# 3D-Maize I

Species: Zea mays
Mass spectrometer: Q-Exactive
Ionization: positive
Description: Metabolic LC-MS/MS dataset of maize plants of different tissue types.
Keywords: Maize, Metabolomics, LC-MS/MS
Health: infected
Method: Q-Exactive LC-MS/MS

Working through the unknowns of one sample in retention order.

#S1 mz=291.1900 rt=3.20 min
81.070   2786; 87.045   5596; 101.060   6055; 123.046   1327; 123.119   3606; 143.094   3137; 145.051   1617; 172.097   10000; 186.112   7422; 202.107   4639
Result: Low-mass fragments fit 101.060 C5H9O2+, 81.070 C6H9+. Tentative formulas, best first: C13H27N2O5+, score 0.12.

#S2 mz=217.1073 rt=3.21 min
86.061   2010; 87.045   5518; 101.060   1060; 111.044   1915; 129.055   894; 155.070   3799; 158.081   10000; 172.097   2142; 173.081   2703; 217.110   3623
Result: Tentatively Azimexon, CC(C)(N1CC1C#N)N1CC1C(N)=O (C9H14N4O, [M+Na]+). The call may need more than this one scan. Estimated probability 0.53.
Chance of each structure for C9H14N4O [M+Na]+: 0.53 Azimexon, CC(C)(N1CC1C#N)N1CC1C(N)=O; 0.47 something else

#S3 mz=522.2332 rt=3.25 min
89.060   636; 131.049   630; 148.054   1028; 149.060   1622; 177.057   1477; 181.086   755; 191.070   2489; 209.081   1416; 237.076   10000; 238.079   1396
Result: Likely formula C26H32O10 ([M+NH4]+, ion C26H36NO10+). A better scan would help confirm this. Estimated probability 0.82.

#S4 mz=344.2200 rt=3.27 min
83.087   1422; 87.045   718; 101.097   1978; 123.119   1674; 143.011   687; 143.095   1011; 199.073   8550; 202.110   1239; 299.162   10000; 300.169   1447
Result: Mass differences fit C2H7N to 299.162.

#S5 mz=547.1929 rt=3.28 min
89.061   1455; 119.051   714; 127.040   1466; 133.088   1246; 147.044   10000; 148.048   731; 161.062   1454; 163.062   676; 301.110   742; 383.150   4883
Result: Ion formula probably C31H31O9+. A better scan would help confirm this. Estimated probability 0.84.

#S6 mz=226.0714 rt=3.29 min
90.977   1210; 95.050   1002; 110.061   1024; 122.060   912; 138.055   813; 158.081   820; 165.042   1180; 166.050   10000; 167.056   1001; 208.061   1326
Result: Mass differences fit H2O to 208.061, C2H4O2 to 166.050. Fragment formulas: 208.061 C10H10NO4+, 166.050 C8H8NO3+, 110.061 C6H8NO+, 95.050 C6H7O+. [M+H]+ of C10H11NO5; a weak lead is HDMBOA, COc1ccc2c(c1)OC(O)C(=O)N2OC or something close to it. Estimated probability 0.53.
Chance of each structure for C10H11NO5 [M+H]+: 0.27 HDMBOA, COc1ccc2c(c1)OC(O)C(=O)N2OC; 0.73 something else

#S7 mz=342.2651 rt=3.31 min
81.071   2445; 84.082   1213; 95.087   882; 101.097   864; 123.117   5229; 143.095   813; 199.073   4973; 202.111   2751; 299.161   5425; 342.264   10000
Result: Fragments: 123.117 C9H15+, 101.097 C6H13O+, 95.087 C7H11+, 84.082 C5H10N+. Ion formula probably C19H36NO4+.

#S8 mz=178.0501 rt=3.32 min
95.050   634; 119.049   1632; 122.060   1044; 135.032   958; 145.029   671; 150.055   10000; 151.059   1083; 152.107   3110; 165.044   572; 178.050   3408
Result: Mass differences fit CO to 150.055. Assigned ions: 150.055 C8H8NO2+, 122.060 C7H8NO+, 119.049 C8H7O+, 95.050 C6H7O+. Likely formula C9H7NO3 ([M+H]+, ion C9H8NO3+). Estimated probability 0.78.
Chance of each structure for C9H7NO3 [M+H]+: 0.18 5-Methoxyisatin, COc1ccc2c(c1)C(=O)C(=O)N2; 0.82 something else

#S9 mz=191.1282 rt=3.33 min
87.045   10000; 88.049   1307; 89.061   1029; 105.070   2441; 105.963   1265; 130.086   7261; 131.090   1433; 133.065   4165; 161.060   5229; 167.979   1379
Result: Fragments: 105.070 C8H9+, 87.045 C4H7O2+. Likely formula C9H18O4 ([M+H]+, ion C9H19O4+). Much of the strong signal is not assigned to this ion.

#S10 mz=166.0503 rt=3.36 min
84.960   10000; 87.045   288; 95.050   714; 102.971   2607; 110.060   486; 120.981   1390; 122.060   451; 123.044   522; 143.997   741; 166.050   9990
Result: Composition C8H8NO3+; not identified further. Possibly formed in the source. Much of the strong signal is not assigned to this ion.

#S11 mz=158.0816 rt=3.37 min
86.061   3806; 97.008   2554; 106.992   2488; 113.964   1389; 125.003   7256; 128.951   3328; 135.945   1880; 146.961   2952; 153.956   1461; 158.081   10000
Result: Composition C7H12NO3+; not identified further. Another ion of the same compound would help confirm this. Much of the strong signal is not assigned to this ion.

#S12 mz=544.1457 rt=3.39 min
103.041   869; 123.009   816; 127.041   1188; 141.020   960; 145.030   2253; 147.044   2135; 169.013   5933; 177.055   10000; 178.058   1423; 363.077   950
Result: Ion formula probably C26H26NO12+. Another ion of the same compound would help confirm this. Estimated probability 0.76.

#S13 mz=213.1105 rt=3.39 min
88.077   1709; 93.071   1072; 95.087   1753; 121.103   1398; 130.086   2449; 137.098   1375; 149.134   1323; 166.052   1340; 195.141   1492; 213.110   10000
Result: Ion formula probably C9H18NaO4+. Another ion of the same compound would help confirm this.

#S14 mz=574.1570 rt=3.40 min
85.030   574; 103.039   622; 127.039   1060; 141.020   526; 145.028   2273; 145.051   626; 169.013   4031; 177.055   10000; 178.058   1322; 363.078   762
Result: Fragments: 177.055 C10H9O3+, 169.013 C7H5O5+, 145.028 C9H5O2+, 127.039 C6H7O3+, 103.039 C4H7O3+. Ion formula probably C27H28NO13+. Estimated probability 0.66.

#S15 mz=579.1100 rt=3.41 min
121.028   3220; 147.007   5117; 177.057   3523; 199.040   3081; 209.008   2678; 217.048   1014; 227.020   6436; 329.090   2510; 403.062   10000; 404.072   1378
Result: Fragment formulas: 227.020 C9H7O7+, 217.048 C10H10NaO4+, 209.008 C9H5O6+, 199.040 C12H7O3+. Ion formula probably C27H24NaO13+. Estimated probability 0.51.

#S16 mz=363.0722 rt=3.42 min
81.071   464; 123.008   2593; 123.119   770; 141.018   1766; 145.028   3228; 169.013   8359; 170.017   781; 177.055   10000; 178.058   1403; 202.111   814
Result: Peaks explained: 177.055 C10H9O3+, 169.013 C7H5O5+. Likely formula C17H14O9 ([M+H]+, ion C17H15O9+). Estimated probability 0.81.

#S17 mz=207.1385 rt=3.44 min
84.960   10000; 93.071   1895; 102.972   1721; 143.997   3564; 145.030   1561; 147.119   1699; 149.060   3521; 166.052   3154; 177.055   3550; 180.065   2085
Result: Mass differences fit C2H4O2 to 147.119. Composition C13H19O2+; not identified further. A better scan would help confirm this. Much of the strong signal is not assigned to this ion.

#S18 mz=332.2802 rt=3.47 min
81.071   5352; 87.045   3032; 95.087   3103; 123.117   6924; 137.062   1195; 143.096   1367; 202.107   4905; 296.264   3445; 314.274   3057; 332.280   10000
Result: Ion formula probably C18H38NO4+. A better scan would help confirm this.

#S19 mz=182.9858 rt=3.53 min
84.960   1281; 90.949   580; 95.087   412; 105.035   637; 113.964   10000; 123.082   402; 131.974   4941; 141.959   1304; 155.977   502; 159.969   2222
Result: Likely inorganic or metal-containing ion. Estimated probability 0.80.

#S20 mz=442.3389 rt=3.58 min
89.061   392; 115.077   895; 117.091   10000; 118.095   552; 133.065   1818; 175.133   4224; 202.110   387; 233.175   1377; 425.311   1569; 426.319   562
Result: Peaks explained: 425.311 C21H45O8+, 175.133 C9H19O3+, 133.065 C9H9O+, 117.091 C6H13O2+. Likely PPG (7), CC(O)COC(C)COC(C)COC(C)COC(C)COC(C)COC(C)CO or a close isomer (C21H44O8, [M+NH4]+). Likely class: Organooxygen compounds. Estimated probability 0.76.
Chance of each structure for C21H44O8 [M+NH4]+: 0.42 PPG (7), CC(O)COC(C)COC(C)COC(C)COC(C)COC(C)COC(C)CO; 0.10 OCCCOCCCOCCCOCCCOCCCOCCCOCCCO; 0.07 CC(O)COCC(C)OCC(C)OCC(C)OCC(C)OCC(C)OCC(C)O; 0.41 something else

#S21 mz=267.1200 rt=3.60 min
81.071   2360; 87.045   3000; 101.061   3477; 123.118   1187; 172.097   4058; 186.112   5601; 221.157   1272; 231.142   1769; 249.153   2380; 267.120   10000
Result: Low-mass fragments fit 123.118 C9H15+, 87.045 C4H7O2+, 81.071 C6H9+.

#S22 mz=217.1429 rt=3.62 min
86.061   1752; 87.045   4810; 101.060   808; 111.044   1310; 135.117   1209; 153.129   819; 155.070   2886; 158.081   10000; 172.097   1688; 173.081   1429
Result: Ion formula probably C11H21O4+. The call may need more than this one scan.

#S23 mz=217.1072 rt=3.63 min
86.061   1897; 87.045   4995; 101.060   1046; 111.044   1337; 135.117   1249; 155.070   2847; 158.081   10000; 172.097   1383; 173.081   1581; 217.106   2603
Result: Tentatively Azimexon, CC(C)(N1CC1C#N)N1CC1C(N)=O (C9H14N4O, [M+Na]+). The call may need more than this one scan. Estimated probability 0.52.
Chance of each structure for C9H14N4O [M+Na]+: 0.52 Azimexon, CC(C)(N1CC1C#N)N1CC1C(N)=O; 0.48 something else

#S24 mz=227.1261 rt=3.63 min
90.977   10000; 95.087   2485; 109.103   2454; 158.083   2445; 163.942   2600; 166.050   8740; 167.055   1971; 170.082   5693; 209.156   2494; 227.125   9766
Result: Ion formula probably C10H20NaO4+. The call may need more than this one scan. Much of the strong signal is not assigned to this ion.

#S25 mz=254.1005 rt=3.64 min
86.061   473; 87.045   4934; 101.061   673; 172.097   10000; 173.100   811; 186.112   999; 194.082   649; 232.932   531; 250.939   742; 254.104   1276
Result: Peaks explained: 194.082 C10H12NO3+, 186.112 C9H16NO3+, 172.097 C8H14NO3+, 87.045 C4H7O2+. Tentatively 2-[acetyl(2-acetyloxyethyl)amino]ethyl acetate, CC(=O)OCCN(CCOC(C)=O)C(C)=O (C10H17NO5, [M+Na]+). Estimated probability 0.63.
Chance of each structure for C10H17NO5 [M+Na]+: 0.63 2-[acetyl(2-acetyloxyethyl)amino]ethyl acetate, CC(=O)OCCN(CCOC(C)=O)C(C)=O; 0.37 something else

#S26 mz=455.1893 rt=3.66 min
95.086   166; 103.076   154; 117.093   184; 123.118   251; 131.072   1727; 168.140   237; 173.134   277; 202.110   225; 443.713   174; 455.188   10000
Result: Composition C20H32NaO10+; not identified further. Another ion of the same compound would help confirm this.

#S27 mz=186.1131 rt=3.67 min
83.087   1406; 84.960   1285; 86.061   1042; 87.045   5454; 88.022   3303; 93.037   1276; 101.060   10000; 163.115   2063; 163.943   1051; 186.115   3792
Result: Ion formula probably C9H16NO3+. Estimated probability 0.78.

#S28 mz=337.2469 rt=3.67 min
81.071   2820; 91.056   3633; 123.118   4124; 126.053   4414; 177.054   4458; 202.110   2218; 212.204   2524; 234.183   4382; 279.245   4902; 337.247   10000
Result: Composition C17H34N2NaO3+; not identified further. Another ion of the same compound would help confirm this.

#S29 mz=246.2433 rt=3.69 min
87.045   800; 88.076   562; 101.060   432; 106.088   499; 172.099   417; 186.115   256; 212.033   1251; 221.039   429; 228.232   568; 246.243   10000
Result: Peaks explained: 228.232 C14H30NO+, 101.060 C5H9O2+, 87.045 C4H7O2+. Composition C14H32NO2+; not identified further.

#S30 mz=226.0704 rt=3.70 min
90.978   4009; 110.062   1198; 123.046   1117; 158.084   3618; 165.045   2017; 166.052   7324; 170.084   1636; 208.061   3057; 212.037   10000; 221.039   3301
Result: Mass differences fit H2O to 208.061. Composition C10H12NO5+; not identified further. A better scan would help confirm this. Much of the strong signal is not assigned to this ion.

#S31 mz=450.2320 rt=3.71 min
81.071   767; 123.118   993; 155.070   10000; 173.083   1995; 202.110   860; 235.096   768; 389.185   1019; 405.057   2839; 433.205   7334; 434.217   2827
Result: Mass differences fit NH3 to 433.205. Ion formula probably C20H36NO10+. A better scan would help confirm this.

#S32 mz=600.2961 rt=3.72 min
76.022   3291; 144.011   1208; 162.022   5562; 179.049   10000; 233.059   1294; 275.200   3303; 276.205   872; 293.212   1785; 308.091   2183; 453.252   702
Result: Peaks explained: 179.049 C5H11N2O3S+, 162.022 C5H8NO3S+. Ion formula probably C28H46N3O9S+. Estimated probability 0.64.

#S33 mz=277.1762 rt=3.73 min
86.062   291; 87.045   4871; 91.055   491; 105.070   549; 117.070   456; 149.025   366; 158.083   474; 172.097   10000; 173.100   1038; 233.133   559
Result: Fragment formulas: 172.097 C8H14NO3+, 105.070 C8H9+, 87.045 C4H7O2+. Ion formula probably C12H25N2O5+. Estimated probability 0.90.

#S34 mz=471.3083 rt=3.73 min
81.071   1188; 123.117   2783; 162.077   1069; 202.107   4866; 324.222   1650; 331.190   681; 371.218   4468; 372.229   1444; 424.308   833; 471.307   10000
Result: Main product ions: 371.218 C18H31N2O6+, 202.107 C9H16NO4+, 162.077 C6H12NO4+, 123.117 C9H15+, 81.071 C6H9+. Ion formula probably C24H43N2O7+. Estimated probability 0.78.
